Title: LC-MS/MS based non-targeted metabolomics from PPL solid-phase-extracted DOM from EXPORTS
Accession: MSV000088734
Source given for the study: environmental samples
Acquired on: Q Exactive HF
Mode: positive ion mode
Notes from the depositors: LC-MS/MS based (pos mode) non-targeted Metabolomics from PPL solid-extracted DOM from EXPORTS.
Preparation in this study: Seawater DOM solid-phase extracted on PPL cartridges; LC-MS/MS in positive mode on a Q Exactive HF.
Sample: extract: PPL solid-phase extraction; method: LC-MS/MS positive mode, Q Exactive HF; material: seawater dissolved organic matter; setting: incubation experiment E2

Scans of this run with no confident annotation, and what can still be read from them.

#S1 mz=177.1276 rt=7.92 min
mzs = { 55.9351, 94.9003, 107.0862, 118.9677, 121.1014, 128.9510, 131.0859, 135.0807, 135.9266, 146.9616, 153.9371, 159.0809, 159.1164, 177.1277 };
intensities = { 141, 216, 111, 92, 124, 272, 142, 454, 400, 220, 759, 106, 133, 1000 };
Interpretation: Ion C12H17O+, likely [M+H]+ of C12H16O; structure open.

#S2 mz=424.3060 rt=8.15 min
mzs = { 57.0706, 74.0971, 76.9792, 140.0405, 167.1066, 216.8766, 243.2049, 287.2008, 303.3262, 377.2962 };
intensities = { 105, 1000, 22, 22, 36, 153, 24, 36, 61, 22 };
ion = ["C4H9+", "C4H12N+", "", "", "", "", "", "", "", ""]
Interpretation: Best ion formula, uncertain: C24H42NO5+. Estimated probability 0.68.

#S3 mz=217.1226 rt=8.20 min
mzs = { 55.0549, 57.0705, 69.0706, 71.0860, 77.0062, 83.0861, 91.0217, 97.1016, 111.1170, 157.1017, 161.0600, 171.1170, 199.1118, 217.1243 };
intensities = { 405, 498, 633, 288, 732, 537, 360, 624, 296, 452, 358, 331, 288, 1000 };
ion = ["C4H7+ loss of C10H10O2", "C4H9+ loss of C10H8O2", "C5H9+ loss of C9H8O2", "C5H11+ loss of C9H6O2", "", "C6H11+ loss of C8H6O2", "", "C7H13+ loss of C7H4O2", "", "C12H13+ loss of C2H4O2", "C10H9O2+ loss of C4H8", "C13H15+ loss of CH2O2", "C14H15O+ loss of H2O", "C14H17O2+ (precursor)"]
Interpretation: The ion is C14H17O2+. Estimated probability 0.99.

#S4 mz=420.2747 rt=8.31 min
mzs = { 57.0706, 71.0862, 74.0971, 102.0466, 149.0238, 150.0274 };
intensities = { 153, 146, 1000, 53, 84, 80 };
ion = ["C4H9+", "C5H11+", "C4H12N+", "", "C8H5O3+", ""]
Interpretation: Best ion formula, uncertain: C24H38NO5+. Another ion of the same compound would help confirm this. Estimated probability 0.69.

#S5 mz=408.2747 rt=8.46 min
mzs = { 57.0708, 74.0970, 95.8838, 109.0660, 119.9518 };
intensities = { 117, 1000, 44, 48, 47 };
ion = ["C4H9+", "C4H12N+", "", "C7H9O+", ""]
Interpretation: Best ion formula, uncertain: C23H38NO5+. Estimated probability 0.71.
Structure candidates for C23H34O5 [M+NH4]+, most likely first: CC1=C(O)C(C)(CCCCCC(C)CCCCc2ccc(O)cc2)OOC1=O: 0.10 | not listed: 0.90

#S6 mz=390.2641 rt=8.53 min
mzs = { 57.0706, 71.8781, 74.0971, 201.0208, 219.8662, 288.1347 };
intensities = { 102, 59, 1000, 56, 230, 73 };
ion = ["C4H9+", "", "C4H12N+", "", "", ""]
Interpretation: Best ion formula, uncertain: C23H36NO4+. Estimated probability 0.57.

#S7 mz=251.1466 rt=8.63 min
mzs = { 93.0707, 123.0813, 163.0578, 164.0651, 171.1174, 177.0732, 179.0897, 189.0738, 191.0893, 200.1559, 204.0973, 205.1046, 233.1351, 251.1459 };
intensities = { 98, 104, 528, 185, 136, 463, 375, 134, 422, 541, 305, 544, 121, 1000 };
ion = ["C7H9+ loss of C8H14OS", "C8H11O+ loss of C7H12S", "C10H11S+ loss of C5H12O", "C10H12S+•", "C13H15+ loss of C2H8OS", "C11H13S+ loss of C4H10O", "C11H15S+ loss of C4H8O", "C12H13S+ loss of C3H10O", "C12H15S+ loss of C3H8O", "C15H20+•", "C13H16S+•", "C13H17S+ loss of C2H6O", "", "C15H23OS+ (precursor)"]
Interpretation: Best ion formula, uncertain: C15H23OS+. Estimated probability 0.87.

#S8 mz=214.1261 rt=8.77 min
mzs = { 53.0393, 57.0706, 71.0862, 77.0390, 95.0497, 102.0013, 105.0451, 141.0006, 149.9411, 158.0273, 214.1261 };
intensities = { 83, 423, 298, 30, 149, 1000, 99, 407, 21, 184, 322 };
ion = ["C4H5+ loss of C7H15NOS", "C4H9+ loss of C7H11NOS", "C5H11+ loss of C6H9NOS", "", "C6H7O+ loss of C5H13NS", "C3H4NOS+ loss of C8H16", "", "", "", "", "C11H20NOS+ (precursor)"]
Interpretation: Likely Octhilinone, CCCCCCCCn1sccc1=O (C11H19NOS, [M+H]+). Estimated probability 0.89.
Structure candidates for C11H19NOS [M+H]+, most likely first: Octhilinone, CCCCCCCCn1sccc1=O: 0.89 | not listed: 0.11
